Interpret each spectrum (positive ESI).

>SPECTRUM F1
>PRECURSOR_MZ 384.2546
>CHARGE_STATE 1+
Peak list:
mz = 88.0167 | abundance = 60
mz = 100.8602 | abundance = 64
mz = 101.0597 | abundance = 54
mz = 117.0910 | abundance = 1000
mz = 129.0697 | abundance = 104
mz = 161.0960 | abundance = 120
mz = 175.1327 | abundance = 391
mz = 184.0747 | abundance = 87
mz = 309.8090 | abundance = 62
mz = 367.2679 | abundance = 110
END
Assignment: Low-mass fragments fit 129.0697 C10H9+, 117.0910 C6H13O2+, 101.0597 C5H9O2+. Tentative formulas, best first: C24H34NO3+ 0.16. Elutes at 12.3 min.

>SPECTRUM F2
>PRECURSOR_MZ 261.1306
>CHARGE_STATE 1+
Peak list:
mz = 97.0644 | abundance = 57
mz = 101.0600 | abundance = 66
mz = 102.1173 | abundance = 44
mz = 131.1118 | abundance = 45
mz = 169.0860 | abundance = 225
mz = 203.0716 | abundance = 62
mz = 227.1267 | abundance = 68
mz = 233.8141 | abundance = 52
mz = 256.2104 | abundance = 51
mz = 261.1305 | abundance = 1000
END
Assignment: Tentatively pentaethylene glycol, OCCOCCOCCOCCOCCO (C10H22O6, [M+Na]+). Another ion of the same compound would help confirm this. Elutes at 12.2 min.
Assigned peaks: 97.0644 C6H9O+; 101.0600 C5H9O2+; 169.0860 C9H13O3+; 261.1305 C10H22NaO6+ (precursor)

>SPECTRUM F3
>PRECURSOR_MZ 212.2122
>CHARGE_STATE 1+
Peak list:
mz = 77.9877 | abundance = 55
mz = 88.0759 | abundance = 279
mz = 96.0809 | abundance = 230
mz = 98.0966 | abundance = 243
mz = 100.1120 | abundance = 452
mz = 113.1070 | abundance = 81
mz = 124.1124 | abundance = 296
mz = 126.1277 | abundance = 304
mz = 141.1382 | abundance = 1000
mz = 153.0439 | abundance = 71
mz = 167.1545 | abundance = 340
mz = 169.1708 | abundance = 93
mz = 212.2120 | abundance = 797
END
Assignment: C12H26N3+; most likely C12H25N3 as [M+H]+. No structure assigned. Elutes at 4.4 min.
Assigned peaks: 96.0809 C6H10N+; 98.0966 C6H12N+; 100.1120 C6H14N+; 113.1070 C6H13N2+; 124.1124 C8H14N+; 126.1277 C8H16N+; 141.1382 C8H17N2+; 167.1545 C10H19N2+; 169.1708 C10H21N2+; 212.2120 C12H26N3+ (precursor)

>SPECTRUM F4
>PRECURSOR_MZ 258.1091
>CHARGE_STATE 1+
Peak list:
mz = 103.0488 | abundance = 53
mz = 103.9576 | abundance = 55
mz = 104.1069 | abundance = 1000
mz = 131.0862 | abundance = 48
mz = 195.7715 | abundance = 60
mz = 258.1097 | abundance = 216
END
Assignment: Tentative composition C13H17NNaO3+. Another ion of the same compound would help confirm this. Elutes at 12.1 min.
Assigned peaks: 104.1069 C5H14NO+; 131.0862 C10H11+; 258.1097 C13H17NNaO3+ (precursor)

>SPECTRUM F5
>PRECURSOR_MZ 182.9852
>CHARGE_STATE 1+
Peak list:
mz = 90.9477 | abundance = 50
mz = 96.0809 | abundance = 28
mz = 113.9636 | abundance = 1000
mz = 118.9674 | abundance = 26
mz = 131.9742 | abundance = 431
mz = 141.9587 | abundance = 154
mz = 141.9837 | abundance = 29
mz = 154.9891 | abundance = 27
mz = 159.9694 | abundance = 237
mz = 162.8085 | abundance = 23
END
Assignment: Reads as inorganic or metal-containing ion. Elutes at 1.9 min.

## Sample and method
Mass spectrometer: Q Exactive
Run details: run type: blank; method: HILIC positive DDA Q Exactive
Title: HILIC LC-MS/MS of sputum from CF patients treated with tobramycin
Keywords: Cystic fibrosis, HILIC, Sputum
Accession: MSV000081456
